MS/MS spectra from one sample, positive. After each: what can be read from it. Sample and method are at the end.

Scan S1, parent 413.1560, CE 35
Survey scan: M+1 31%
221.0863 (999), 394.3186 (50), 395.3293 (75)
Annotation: Ranked ion formulas (unconfirmed): C19H29N2O4S2+, score 0.08. It comes off at 5602 s.

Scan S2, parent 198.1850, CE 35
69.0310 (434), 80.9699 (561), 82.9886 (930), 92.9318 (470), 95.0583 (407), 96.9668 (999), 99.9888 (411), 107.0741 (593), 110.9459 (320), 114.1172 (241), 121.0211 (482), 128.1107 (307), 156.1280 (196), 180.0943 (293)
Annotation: Best ion formula, uncertain: C12H24NO+. Some main peaks are unassigned, so the spectrum may be mixed. The spectrum may be mixed. It comes off at 5605 s.

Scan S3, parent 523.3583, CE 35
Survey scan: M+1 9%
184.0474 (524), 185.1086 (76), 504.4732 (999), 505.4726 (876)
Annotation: Best ion formula, uncertain: C26H53NO7P+. The selected precursor is its M+1 isotope peak. It comes off at 5607 s.

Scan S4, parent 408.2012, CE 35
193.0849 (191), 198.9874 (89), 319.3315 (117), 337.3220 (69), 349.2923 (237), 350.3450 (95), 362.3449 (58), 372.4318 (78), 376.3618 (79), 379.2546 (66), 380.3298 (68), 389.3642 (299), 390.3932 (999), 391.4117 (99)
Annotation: Best ion formula, uncertain: C21H30NO7+. This ion alone may not settle the call. Some main peaks are unassigned, so the spectrum may be mixed. It comes off at 5609 s.

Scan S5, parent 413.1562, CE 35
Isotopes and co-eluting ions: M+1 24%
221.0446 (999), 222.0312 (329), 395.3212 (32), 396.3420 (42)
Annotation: The ion is C21H26NaO7+. This scan alone may not settle the call. It comes off at 5612 s.
Assigned peaks: 221.0446 C11H9O5+

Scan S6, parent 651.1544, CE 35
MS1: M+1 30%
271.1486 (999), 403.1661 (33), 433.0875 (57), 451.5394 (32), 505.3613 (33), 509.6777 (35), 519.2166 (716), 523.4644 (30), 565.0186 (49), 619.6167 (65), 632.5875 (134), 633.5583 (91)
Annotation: Best ion formula, uncertain: C27H32NaO17+. This scan alone may not settle the call. It comes off at 5614 s.
Assigned peaks: 271.1486 C21H19+

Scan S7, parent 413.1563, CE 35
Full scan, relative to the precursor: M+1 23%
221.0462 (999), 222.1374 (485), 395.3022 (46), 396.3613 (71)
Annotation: The ion is C21H26NaO7+. This scan alone may not settle the call. It comes off at 5614 s.

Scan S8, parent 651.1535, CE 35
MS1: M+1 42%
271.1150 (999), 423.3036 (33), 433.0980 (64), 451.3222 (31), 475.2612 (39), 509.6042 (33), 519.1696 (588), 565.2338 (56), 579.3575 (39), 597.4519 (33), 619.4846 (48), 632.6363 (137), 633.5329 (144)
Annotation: Best ion formula, uncertain: C27H32NaO17+. It comes off at 5617 s.
Assigned peaks: 433.0980 C17H21O13+; 271.1150 C11H20NaO6+

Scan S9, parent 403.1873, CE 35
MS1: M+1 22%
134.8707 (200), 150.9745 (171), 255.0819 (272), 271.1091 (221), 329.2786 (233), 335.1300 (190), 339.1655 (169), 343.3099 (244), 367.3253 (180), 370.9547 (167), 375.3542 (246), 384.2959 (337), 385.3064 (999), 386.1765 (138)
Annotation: Best ion formula, uncertain: C21H32KO5+. This ion alone may not settle the call. Some main peaks are unassigned, so the spectrum may be mixed. It comes off at 5626 s.

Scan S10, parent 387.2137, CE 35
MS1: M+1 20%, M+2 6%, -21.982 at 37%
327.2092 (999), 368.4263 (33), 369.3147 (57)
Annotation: Best ion formula, uncertain: C21H32NaO5+. This scan alone may not settle the call. Some main peaks are unassigned, so the spectrum may be mixed. It comes off at 5628 s.

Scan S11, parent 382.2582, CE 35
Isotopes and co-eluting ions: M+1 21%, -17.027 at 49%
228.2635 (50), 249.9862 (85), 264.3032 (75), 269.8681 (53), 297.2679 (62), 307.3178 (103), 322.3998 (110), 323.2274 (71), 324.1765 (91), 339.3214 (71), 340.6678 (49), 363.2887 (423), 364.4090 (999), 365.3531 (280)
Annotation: Best ion formula, uncertain: C21H36NO5+. This scan alone may not settle the call. Some main peaks are unassigned, so the spectrum may be mixed. It comes off at 5628 s.

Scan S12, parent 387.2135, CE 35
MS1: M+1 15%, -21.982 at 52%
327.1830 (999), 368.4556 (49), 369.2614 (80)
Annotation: Best ion formula, uncertain: C21H32NaO5+. This scan alone may not settle the call. Some main peaks are unassigned, so the spectrum may be mixed. It comes off at 5630 s.

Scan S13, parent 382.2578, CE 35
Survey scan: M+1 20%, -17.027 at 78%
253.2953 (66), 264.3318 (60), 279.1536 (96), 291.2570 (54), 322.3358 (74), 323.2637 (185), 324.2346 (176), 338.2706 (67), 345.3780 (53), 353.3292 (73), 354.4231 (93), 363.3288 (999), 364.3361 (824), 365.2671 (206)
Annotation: Best ion formula, uncertain: C21H36NO5+. This scan alone may not settle the call. Some main peaks are unassigned, so the spectrum may be mixed. It comes off at 5631 s.

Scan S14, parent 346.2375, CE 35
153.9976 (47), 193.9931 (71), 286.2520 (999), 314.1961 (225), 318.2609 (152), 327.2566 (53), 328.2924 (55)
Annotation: Ranked ion formulas (unconfirmed): C21H32NO3+, score 0.18. It comes off at 5637 s.

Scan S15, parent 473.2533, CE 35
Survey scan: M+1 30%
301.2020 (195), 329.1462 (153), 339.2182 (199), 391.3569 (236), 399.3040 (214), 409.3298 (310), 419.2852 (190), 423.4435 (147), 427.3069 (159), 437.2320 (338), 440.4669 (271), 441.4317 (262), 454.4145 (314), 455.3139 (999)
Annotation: Best ion formula, uncertain: C27H37O7+. Some main peaks are unassigned, so the spectrum may be mixed. It comes off at 5639 s.

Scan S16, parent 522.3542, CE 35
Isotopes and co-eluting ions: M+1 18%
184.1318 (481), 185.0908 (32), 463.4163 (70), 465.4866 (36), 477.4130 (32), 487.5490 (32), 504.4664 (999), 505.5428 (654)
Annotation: Best ion formula, uncertain: C26H53NO7P+. This scan alone may not settle the call. Some main peaks are unassigned, so the spectrum may be mixed. It comes off at 5641 s.

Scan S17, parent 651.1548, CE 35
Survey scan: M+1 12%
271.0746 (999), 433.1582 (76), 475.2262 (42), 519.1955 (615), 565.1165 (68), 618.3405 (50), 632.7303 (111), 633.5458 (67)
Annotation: Best ion formula, uncertain: C27H32NaO17+. This scan alone may not settle the call. It comes off at 5641 s.
Assigned peaks: 271.0746 C19H11O2+

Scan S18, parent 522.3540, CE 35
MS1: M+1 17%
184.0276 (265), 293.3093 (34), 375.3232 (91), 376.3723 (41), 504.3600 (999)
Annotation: Best ion formula, uncertain: C26H53NO7P+. This scan alone may not settle the call. Some main peaks are unassigned, so the spectrum may be mixed. It comes off at 5642 s.

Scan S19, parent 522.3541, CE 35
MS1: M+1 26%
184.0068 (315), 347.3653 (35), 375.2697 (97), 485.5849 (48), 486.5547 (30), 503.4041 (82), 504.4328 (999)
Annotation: Best ion formula, uncertain: C26H53NO7P+. This scan alone may not settle the call. Some main peaks are unassigned, so the spectrum may be mixed. It comes off at 5644 s.

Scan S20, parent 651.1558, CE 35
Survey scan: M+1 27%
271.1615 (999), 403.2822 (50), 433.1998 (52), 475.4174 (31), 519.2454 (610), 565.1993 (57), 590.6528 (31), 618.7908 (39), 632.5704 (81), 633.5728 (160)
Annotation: Best ion formula, uncertain: C27H32NaO17+. This scan alone may not settle the call. Some main peaks are unassigned, so the spectrum may be mixed. It comes off at 5645 s.

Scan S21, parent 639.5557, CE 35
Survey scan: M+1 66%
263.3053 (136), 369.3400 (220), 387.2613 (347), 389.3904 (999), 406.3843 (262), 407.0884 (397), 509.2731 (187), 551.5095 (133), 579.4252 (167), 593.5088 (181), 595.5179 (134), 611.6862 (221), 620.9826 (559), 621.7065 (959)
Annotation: Best ion formula, uncertain: C39H75O6+. This scan alone may not settle the call. Some main peaks are unassigned, so the spectrum may be mixed. It comes off at 5654 s.

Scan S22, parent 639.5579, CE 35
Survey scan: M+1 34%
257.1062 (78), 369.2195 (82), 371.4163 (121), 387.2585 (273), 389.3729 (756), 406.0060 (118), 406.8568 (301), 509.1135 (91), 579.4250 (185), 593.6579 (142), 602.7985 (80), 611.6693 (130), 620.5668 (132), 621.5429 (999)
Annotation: Best ion formula, uncertain: C39H75O6+. This scan alone may not settle the call. Some main peaks are unassigned, so the spectrum may be mixed. It comes off at 5655 s.

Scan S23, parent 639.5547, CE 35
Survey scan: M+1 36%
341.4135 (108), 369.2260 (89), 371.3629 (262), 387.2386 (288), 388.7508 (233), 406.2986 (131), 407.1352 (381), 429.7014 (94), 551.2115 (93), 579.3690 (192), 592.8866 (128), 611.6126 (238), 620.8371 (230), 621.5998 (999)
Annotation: Best ion formula, uncertain: C39H75O6+. This scan alone may not settle the call. Some main peaks are unassigned, so the spectrum may be mixed. It comes off at 5657 s.

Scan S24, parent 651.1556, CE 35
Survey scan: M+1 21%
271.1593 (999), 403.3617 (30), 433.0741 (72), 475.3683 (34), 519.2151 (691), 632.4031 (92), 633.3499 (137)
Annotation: Ranked ion formulas (unconfirmed): C21H37N2O17P2+, score 0.19. It comes off at 5665 s.

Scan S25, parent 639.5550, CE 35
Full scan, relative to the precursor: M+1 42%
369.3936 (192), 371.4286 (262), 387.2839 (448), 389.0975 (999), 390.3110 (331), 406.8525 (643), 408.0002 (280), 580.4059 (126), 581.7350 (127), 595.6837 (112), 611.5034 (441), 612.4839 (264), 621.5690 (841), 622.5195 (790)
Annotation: Best ion formula, uncertain: C39H75O6+. This scan alone may not settle the call. Some main peaks are unassigned, so the spectrum may be mixed. It comes off at 5668 s.

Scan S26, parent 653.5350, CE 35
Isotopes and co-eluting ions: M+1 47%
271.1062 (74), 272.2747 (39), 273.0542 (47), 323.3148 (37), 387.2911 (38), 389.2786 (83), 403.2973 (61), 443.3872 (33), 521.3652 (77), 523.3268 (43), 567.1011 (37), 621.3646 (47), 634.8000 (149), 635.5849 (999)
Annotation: Likely inorganic or metal-containing ion. This scan alone may not settle the call. It comes off at 5673 s.

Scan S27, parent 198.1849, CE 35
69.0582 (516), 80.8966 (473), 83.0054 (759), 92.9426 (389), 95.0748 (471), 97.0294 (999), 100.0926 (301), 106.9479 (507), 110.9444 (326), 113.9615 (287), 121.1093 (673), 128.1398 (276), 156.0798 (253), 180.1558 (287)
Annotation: Best ion formula, uncertain: C12H24NO+. Some main peaks are unassigned, so the spectrum may be mixed. The spectrum may be mixed. It comes off at 5674 s.

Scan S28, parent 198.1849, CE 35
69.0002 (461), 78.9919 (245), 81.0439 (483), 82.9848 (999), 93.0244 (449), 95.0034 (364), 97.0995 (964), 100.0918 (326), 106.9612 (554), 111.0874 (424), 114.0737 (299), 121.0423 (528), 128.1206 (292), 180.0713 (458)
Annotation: Best ion formula, uncertain: C12H24NO+. Some main peaks are unassigned, so the spectrum may be mixed. The spectrum may be mixed. It comes off at 5677 s.

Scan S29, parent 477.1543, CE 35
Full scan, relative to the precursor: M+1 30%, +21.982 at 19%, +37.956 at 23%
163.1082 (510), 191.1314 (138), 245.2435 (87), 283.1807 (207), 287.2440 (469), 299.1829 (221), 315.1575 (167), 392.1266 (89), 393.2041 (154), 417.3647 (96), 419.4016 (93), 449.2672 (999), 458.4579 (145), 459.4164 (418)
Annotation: Low-mass fragments fit 163.1082 C6H15N2O3+. It comes off at 5678 s.

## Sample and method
Listed for the study as a whole: Petroselinum crispum, blank sample
MS platform: LTQ-FT (Thermo Fisher Scientific)
This injection: tissue: root; organism: Petroselinum crispum; treatment: cultivation shelf grown; cultivar: Paramount
Data set: LC-MS analysis of parsley
Accession: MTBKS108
